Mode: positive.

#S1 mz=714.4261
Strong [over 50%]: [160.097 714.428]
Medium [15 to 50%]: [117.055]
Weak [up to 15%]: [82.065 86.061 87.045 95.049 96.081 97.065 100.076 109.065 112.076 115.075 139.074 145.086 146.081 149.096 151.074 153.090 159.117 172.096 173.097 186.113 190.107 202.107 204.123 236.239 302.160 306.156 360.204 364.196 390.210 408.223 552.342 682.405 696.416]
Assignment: By mass alone: 160.097 C7H14NO3+, 146.081 C6H12NO3+, 117.055 C5H9O3+. Eluted at 440 s.

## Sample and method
Source given for the study: environmental samples
Instrument: Q Exactive
Preparation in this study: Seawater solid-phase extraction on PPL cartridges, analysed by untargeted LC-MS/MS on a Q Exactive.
Extract: PPL solid-phase extraction
Material: coastal sea water DOM
Project: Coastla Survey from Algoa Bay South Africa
